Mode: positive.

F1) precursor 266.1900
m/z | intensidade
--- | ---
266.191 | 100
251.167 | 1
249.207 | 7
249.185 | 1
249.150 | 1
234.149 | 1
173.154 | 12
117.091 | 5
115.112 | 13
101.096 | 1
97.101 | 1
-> By mass alone: 173.154 C10H21O2+, 117.091 C6H13O2+, 115.112 C7H15O+, 97.101 C7H13+. Eluted at 8.1 min.

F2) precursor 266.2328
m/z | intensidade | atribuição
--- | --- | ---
249.206 | 54 | C13H29O4+ (loss of NH3)
249.150 | 6 | 
234.149 | 6 | 
173.154 | 100 | C10H21O2+ (loss of C3H11NO2)
117.091 | 42 | C6H13O2+ (loss of C7H19NO2)
115.112 | 99 | C7H15O+ (loss of C6H17NO3)
101.096 | 6 | C6H13O+ (loss of C7H19NO3)
97.101 | 8 | C7H13+ (loss of C6H19NO4)
-> Likely Tri(propylene glycol) butyl ether, CCCCOCC(C)OCC(C)OCC(C)O (C13H28O4, [M+NH4]+). Likely class: Organooxygen compounds. Eluted at 8.1 min.
Structure candidates for C13H28O4 [M+NH4]+, most likely first: Tri(propylene glycol) butyl ether, CCCCOCC(C)OCC(C)OCC(C)O, p=0.71 | 3-[3-(3-butoxypropoxy)propoxy]propan-1-ol, CCCCOCCCOCCCOCCCO, p=0.08 | other, p=0.21

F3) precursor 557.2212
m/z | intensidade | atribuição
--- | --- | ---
557.221 | 100 | C24H38NaO13+ precursor
471.185 | 10 | C20H32NaO11+ (loss of C4H6O2)
453.173 | 12 | C20H30NaO10+ (loss of C4H8O3)
447.351 | 1 | 
385.147 | 14 | C16H26NaO9+ (loss of C8H12O4)
367.137 | 21 | C16H24NaO8+ (loss of C8H14O5)
299.110 | 17 | C12H20NaO7+
281.100 | 35 | C12H18NaO6+
213.074 | 12 | C8H14NaO5+
195.063 | 23 | C8H12NaO4+
145.101 | 1 | 
139.076 | 1 | 
135.081 | 2 | C9H11O+
109.101 | 2 | C8H13+
109.065 | 1 | 
107.086 | 1 | C8H11+
99.044 | 1 | 
97.065 | 1 | C6H9O+
95.086 | 1 | C7H11+
95.049 | 2 | C6H7O+
81.070 | 1 | C6H9+
79.055 | 1 | C6H7+
-> Likely CC(O)CC(=O)OC(C)CC(=O)OC(C)CC(=O)OC(C)CC(=O)OC(C)CC(=O)OC(C)CC(=O)O (C24H38O13, [M+Na]+). Likely class: Carboxylic acids and derivatives. Eluted at 8.1 min.
Structure candidates for C24H38O13 [M+Na]+, most likely first: CC(O)CC(=O)OC(C)CC(=O)OC(C)CC(=O)OC(C)CC(=O)OC(C)CC(=O)OC(C)CC(=O)O, p=0.78 | other, p=0.22

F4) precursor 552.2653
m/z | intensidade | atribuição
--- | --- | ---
447.347 | 5 | 
363.165 | 8 | C16H27O9+ (loss of C8H15NO4)
345.157 | 13 | 
277.129 | 14 | C12H21O7+
259.118 | 23 | C12H19O6+
241.105 | 12 | 
191.092 | 7 | C8H15O5+
173.081 | 24 | C8H13O4+
155.071 | 100 | C8H11O3+
145.101 | 5 | C11H13+
135.081 | 5 | C9H11O+
133.101 | 6 | C10H13+
121.065 | 5 | C8H9O+
109.101 | 6 | C8H13+
109.065 | 6 | C7H9O+
107.086 | 8 | C8H11+
105.070 | 5 | C8H9+
105.055 | 6 | C4H9O3+
93.070 | 7 | C7H9+
87.044 | 30 | C4H7O2+
81.070 | 6 | C6H9+
79.054 | 6 | C6H7+
-> Likely CC(O)CC(=O)OC(C)CC(=O)OC(C)CC(=O)OC(C)CC(=O)OC(C)CC(=O)OC(C)CC(=O)O (C24H38O13, [M+NH4]+). Likely class: Carboxylic acids and derivatives. Eluted at 8.1 min.
Structure candidates for C24H38O13 [M+NH4]+, most likely first: CC(O)CC(=O)OC(C)CC(=O)OC(C)CC(=O)OC(C)CC(=O)OC(C)CC(=O)OC(C)CC(=O)O, p=0.73 | other, p=0.27

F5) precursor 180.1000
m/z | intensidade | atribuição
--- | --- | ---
180.102 | 100 | C10H14NO2+ precursor
165.079 | 24 | C9H11NO2+•
152.071 | 84 | C8H10NO2+ (loss of C2H4)
137.047 | 27 | C7H7NO2+•
120.045 | 6 | C7H6NO+ (loss of C3H8O)
116.002 | 3 | 
111.044 | 3 | 
97.991 | 6 | 
-> C10H14NO2+; most likely C10H13NO2 as [M+H]+. No structure assigned. Eluted at 8.1 min.

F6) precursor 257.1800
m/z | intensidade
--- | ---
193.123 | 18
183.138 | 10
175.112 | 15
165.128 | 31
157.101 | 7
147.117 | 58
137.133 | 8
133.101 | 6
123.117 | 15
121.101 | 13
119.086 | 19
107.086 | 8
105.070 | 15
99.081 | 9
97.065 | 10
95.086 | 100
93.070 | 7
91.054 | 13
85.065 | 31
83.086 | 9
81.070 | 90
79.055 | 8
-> By mass alone: 137.133 C10H17+, 123.117 C9H15+, 121.101 C9H13+, 107.086 C8H11+, 95.086 C7H11+, 93.070 C7H9+, 83.086 C6H11+, 81.070 C6H9+, 79.055 C6H7+. Eluted at 8.1 min.

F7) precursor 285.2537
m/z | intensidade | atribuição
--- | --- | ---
267.243 | 2 | 
198.149 | 100 | C11H20NO2+ (loss of C5H13N)
197.165 | 4 | C11H21N2O+ (loss of C5H12O)
193.086 | 5 | 
175.112 | 2 | 
170.154 | 60 | C10H20NO+ (loss of C6H13NO)
165.092 | 3 | 
147.117 | 3 | 
147.081 | 3 | 
133.101 | 3 | 
133.065 | 2 | 
121.101 | 2 | 
119.086 | 3 | 
109.065 | 2 | 
107.086 | 3 | 
105.070 | 3 | 
99.044 | 2 | 
95.086 | 3 | 
93.070 | 3 | 
88.112 | 11 | C5H14N+ (loss of C11H19NO2)
85.065 | 4 | C5H9O+
81.070 | 3 | 
-> [M+H]+ of C16H32N2O2; best candidate, uncertain: N,N'-dipentylhexanediamide, CCCCCNC(=O)CCCCC(=O)NCCCCC. Likely class: Fatty Acyls. Eluted at 8.1 min.
Structure candidates for C16H32N2O2 [M+H]+, most likely first: N,N'-dipentylhexanediamide, CCCCCNC(=O)CCCCC(=O)NCCCCC, p=0.56 | N,N'-bis(3-methylbutyl)hexanediamide, CC(C)CCNC(=O)CCCCC(=O)NCCC(C)C, p=0.06 | other, p=0.38

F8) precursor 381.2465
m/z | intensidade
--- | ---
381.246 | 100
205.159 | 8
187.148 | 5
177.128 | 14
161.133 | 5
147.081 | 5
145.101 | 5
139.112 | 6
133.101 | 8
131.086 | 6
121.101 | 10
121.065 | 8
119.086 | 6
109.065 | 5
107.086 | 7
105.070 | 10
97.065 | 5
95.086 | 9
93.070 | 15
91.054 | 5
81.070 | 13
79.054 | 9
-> Formula candidates: C22H37O3S+, score 0.50. By mass alone: 161.133 C12H17+, 145.101 C11H13+, 139.112 C9H15O+, 133.101 C10H13+, 131.086 C10H11+, 121.101 C9H13+, 121.065 C8H9O+, 119.086 C9H11+, 109.065 C7H9O+, 107.086 C8H11+, 105.070 C8H9+, 97.065 C6H9O+, 95.086 C7H11+, 93.070 C7H9+, 91.054 C7H7+, 81.070 C6H9+, 79.054 C6H7+. Commonly read as 91.054 (benzyl or tropylium), though other structures fit. Eluted at 8.1 min.

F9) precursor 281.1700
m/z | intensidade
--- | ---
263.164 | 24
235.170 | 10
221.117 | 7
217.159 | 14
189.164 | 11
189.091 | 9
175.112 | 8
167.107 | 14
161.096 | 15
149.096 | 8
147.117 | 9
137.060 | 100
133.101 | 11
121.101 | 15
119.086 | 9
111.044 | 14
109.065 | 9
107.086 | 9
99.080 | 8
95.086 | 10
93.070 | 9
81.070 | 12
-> By mass alone: 149.096 C10H13O+, 147.117 C11H15+, 133.101 C10H13+, 121.101 C9H13+, 119.086 C9H11+, 109.065 C7H9O+, 107.086 C8H11+, 99.080 C6H11O+, 95.086 C7H11+, 93.070 C7H9+, 81.070 C6H9+. Eluted at 8.2 min.

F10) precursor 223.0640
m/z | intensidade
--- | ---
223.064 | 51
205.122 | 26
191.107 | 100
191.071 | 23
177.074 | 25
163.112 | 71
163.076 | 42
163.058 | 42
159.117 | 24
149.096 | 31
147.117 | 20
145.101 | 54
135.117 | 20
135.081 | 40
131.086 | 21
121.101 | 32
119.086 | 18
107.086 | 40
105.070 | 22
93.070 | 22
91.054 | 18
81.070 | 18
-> By mass alone: 135.081 C9H11O+, 131.086 C10H11+, 119.086 C9H11+, 107.086 C8H11+, 105.070 C8H9+, 93.070 C7H9+, 81.070 C6H9+. Eluted at 8.2 min.

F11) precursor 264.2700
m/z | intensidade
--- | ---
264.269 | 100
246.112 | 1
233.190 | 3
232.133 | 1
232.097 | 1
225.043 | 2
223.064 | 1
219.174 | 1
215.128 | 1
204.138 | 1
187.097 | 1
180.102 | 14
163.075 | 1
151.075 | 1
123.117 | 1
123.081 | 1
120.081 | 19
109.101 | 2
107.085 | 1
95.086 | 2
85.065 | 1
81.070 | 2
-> Reads as siloxane background ion. This scan alone may not settle the call. Eluted at 8.2 min.

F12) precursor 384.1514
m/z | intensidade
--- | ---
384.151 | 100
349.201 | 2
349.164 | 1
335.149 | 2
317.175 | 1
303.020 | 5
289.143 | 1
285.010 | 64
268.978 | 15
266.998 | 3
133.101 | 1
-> Reads as siloxane background ion. Eluted at 8.2 min.

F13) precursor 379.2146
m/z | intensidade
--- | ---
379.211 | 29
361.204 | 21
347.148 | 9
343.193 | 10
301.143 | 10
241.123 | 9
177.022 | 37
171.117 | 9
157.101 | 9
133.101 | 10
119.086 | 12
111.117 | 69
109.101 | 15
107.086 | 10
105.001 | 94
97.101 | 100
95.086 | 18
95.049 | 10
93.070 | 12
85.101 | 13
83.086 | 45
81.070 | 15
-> Formula candidates: C18H35O6S+, score 0.08. Mass differences fit H2O to 361.204, 2 H2O to 343.193. By mass alone: 171.117 C13H15+, 157.101 C12H13+, 133.101 C10H13+, 119.086 C9H11+, 111.117 C8H15+, 109.101 C8H13+, 107.086 C8H11+, 97.101 C7H13+, 95.086 C7H11+, 95.049 C6H7O+, 93.070 C7H9+, 85.101 C6H13+, 83.086 C6H11+, 81.070 C6H9+. Eluted at 8.2 min.

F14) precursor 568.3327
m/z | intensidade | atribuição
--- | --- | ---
447.348 | 6 | 
357.192 | 6 | 
187.112 | 7 | C13H15O+
155.071 | 6 | C8H11O3+
135.081 | 7 | C9H11O+
133.101 | 15 | C10H13+
133.086 | 22 | C6H13O3+
125.060 | 7 | C7H9O2+
123.081 | 6 | C8H11O+
121.101 | 6 | C9H13+
119.085 | 13 | C9H11+
107.086 | 6 | C8H11+
105.070 | 6 | C8H9+
99.081 | 11 | C6H11O+
99.044 | 100 | C5H7O2+
97.065 | 6 | C6H9O+
95.086 | 7 | C7H11+
95.049 | 6 | C6H7O+
93.070 | 13 | C7H9+
89.060 | 41 | C4H9O2+
87.044 | 7 | C4H7O2+
81.070 | 13 | C6H9+
-> C26H50NO12+; most likely C26H46O12 as [M+NH4]+. No structure assigned. Eluted at 8.3 min.

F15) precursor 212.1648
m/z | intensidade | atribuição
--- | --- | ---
212.164 | 60 | C12H22NO2+ precursor
194.154 | 6 | C12H20NO+ (loss of H2O)
171.138 | 6 | C10H19O2+ (loss of C2H3N)
171.011 | 100 | 
167.143 | 12 | C11H19O+ (loss of CH3NO)
166.159 | 44 | C11H20N+ (loss of CH2O2)
159.117 | 6 | C12H15+ (loss of 2 H2O + NH3)
153.128 | 23 | C10H17O+ (loss of C2H5NO)
149.133 | 36 | C11H17+ (loss of CH5NO2)
135.117 | 26 | C10H15+ (loss of C2H7NO2)
121.101 | 10 | C9H13+ (loss of C3H9NO2)
111.081 | 12 | C7H11O+ (loss of C5H11NO)
109.101 | 8 | C8H13+ (loss of C4H9NO2)
107.086 | 21 | C8H11+ (loss of C4H11NO2)
107.049 | 8 | C7H7O+ (loss of C5H15NO)
97.065 | 14 | C6H9O+ (loss of C6H13NO)
95.086 | 14 | C7H11+ (loss of C5H11NO2)
93.070 | 20 | C7H9+ (loss of C5H13NO2)
88.953 | 8 | 
83.086 | 19 | C6H11+ (loss of C6H11NO2)
81.070 | 23 | C6H9+ (loss of C6H13NO2)
79.055 | 14 | C6H7+ (loss of C6H15NO2)
-> Composition C12H22NO2+; not identified further. Eluted at 8.3 min.
Structure candidates, most likely first: azacyclotridecane-2,13-dione, O=C1CCCCCCCCCCC(=O)N1 as [M+H]+, p=0.16 | 12-amino-12-oxododecanoic acid, NC(=O)CCCCCCCCCCC(=O)O as [M+H-H2O]+ (in silico), p=0.09 | other, p=0.75

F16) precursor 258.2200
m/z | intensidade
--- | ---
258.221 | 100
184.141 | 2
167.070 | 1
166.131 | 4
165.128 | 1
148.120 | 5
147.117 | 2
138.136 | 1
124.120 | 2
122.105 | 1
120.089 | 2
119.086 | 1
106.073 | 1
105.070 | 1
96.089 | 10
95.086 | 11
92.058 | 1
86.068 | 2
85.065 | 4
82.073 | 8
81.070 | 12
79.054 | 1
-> By mass alone: 147.117 C11H15+, 119.086 C9H11+, 105.070 C8H9+, 95.086 C7H11+, 81.070 C6H9+, 79.054 C6H7+. Eluted at 8.3 min.

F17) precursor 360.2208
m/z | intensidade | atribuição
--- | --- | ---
311.149 | 5 | 
269.120 | 9 | 
255.105 | 11 | 
241.089 | 12 | 
227.074 | 20 | 
213.058 | 38 | 
209.064 | 9 | 
199.042 | 56 | 
195.048 | 11 | C10H11O2S+ (loss of C8H23NO2)
185.027 | 100 | C8H9O3S+ (loss of C10H25NO)
173.133 | 5 | C13H17+ (loss of C5H17NO4S)
171.011 | 62 | C7H7O3S+ (loss of C11H27NO)
167.016 | 5 | C8H7O2S+ (loss of C10H27NO2)
159.117 | 7 | C12H15+
153.001 | 5 | C7H5O2S+
151.022 | 7 | C8H7OS+
149.042 | 5 | C9H9S+
145.101 | 10 | C11H13+
131.086 | 13 | C10H11+
117.070 | 8 | C9H9+
93.070 | 7 | C7H9+
85.101 | 27 | C6H13+
-> C18H34NO4S+; most likely C18H30O4S as [M+NH4]+. No structure assigned. Eluted at 8.3 min.

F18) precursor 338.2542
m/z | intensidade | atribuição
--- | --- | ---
321.170 | 4 | 
320.225 | 3 | 
303.159 | 3 | 
274.201 | 8 | C14H28NO4+ (loss of C2H8O2)
257.175 | 100 | C14H25O4+ (loss of C2H11NO2)
256.191 | 2 | 
193.122 | 3 | 
183.138 | 3 | 
182.154 | 5 | C11H20NO+ (loss of C5H16O5)
165.128 | 6 | C11H17O+ (loss of C5H19NO5)
147.117 | 8 | C11H15+ (loss of C5H21NO6)
123.117 | 3 | 
121.101 | 3 | 
119.086 | 4 | 
115.075 | 2 | 
107.086 | 2 | 
105.070 | 3 | 
95.086 | 10 | C7H11+
93.070 | 2 | 
85.065 | 7 | C5H9O+
81.070 | 10 | C6H9+
-> Best ion formula, uncertain: C16H36NO6+. Eluted at 8.3 min.

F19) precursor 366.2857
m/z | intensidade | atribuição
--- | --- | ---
349.259 | 18 | C18H37O6+ (loss of NH3)
349.199 | 10 | 
349.165 | 12 | 
331.191 | 16 | 
331.154 | 11 | 
303.159 | 9 | 
289.143 | 8 | 
285.185 | 8 | 
213.058 | 9 | 
199.042 | 12 | 
185.027 | 28 | 
175.134 | 8 | C9H19O3+ (loss of C9H21NO3)
171.011 | 25 | 
157.123 | 100 | C9H17O2+
145.102 | 8 | C11H13+
131.086 | 8 | C10H11+
117.091 | 17 | C6H13O2+
115.075 | 35 | C6H11O2+
101.096 | 10 | C6H13O+
99.081 | 33 | C6H11O+
97.065 | 9 | C6H9O+
81.070 | 19 | C6H9+
-> C18H40NO6+; most likely C18H36O6 as [M+NH4]+. No structure assigned. Eluted at 8.3 min.
Structure candidates for C18H36O6 [M+NH4]+, most likely first: 1,5,9,13,17,21-hexaoxacyclotetracosane, C1COCCCOCCCOCCCOCCCOCCCOC1, p=0.29 | CC1COC(C)COC(C)COC(C)COC(C)COC(C)CO1, p=0.09 | other, p=0.62

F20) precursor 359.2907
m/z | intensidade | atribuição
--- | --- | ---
341.281 | 11 | C19H37N2O3+ (loss of H2O)
341.175 | 6 | 
327.161 | 4 | 
323.269 | 9 | C19H35N2O2+ (loss of 2 H2O)
281.154 | 5 | 
185.038 | 4 | 
175.112 | 3 | 
161.096 | 4 | 
157.101 | 5 | C12H13+
145.101 | 4 | C11H13+
143.086 | 3 | 
133.102 | 4 | C10H13+
131.086 | 4 | 
121.101 | 4 | 
119.086 | 6 | C9H11+
116.071 | 9 | C5H10NO2+
115.087 | 100 | C5H11N2O+
107.085 | 5 | C8H11+
105.070 | 5 | C8H9+
95.086 | 5 | C7H11+
93.070 | 5 | C7H9+
81.070 | 5 | C6H9+
-> [M+H]+ of C19H38N2O4; probably 3-hydroxytetradecanoyl ornithine, CCCCCCCCCCCC(O)CC(=O)NC(CCCN)C(=O)O or a near isomer. Eluted at 8.4 min.
Structure candidates for C19H38N2O4 [M+H]+, most likely first: 3-hydroxytetradecanoyl ornithine, CCCCCCCCCCCC(O)CC(=O)NC(CCCN)C(=O)O, p=0.28 | other, p=0.72

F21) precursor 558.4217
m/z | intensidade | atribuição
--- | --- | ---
541.395 | 2 | 
448.348 | 2 | 
447.348 | 7 | 
291.216 | 3 | 
233.175 | 13 | C12H25O4+
175.133 | 40 | C9H19O3+
117.091 | 100 | C6H13O2+
115.075 | 10 | C6H11O2+
101.096 | 4 | 
99.081 | 5 | C6H11O+
97.065 | 3 | 
-> [M+NH4]+ of C27H56O10; best candidate, uncertain: PPG (9), CC(O)COC(C)COC(C)COC(C)COC(C)COC(C)COC(C)COC(C)COC(C)CO. Likely class: Organooxygen compounds. Eluted at 8.4 min.
Structure candidates for C27H56O10 [M+NH4]+, most likely first: PPG (9), CC(O)COC(C)COC(C)COC(C)COC(C)COC(C)COC(C)COC(C)COC(C)CO, p=0.67 | other, p=0.33

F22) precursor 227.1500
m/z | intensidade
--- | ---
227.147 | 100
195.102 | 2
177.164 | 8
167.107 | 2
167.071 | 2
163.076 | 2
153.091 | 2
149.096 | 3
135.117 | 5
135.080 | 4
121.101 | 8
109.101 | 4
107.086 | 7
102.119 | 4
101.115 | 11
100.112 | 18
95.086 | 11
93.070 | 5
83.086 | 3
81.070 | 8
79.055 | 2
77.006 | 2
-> By mass alone: 135.117 C10H15+, 121.101 C9H13+, 109.101 C8H13+, 107.086 C8H11+, 100.112 C6H14N+, 95.086 C7H11+, 93.070 C7H9+, 83.086 C6H11+. Eluted at 8.5 min.

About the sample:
Source given for the study: environmental samples
MS platform: Q Exactive
Study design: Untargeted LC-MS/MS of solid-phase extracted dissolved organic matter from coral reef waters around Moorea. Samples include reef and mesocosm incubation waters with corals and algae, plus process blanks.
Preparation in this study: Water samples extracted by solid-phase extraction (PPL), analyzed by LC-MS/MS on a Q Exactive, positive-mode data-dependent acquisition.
Setting: coral reef, Moorea
Material: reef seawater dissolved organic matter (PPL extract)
Extract: solid-phase extraction (PPL)
Study: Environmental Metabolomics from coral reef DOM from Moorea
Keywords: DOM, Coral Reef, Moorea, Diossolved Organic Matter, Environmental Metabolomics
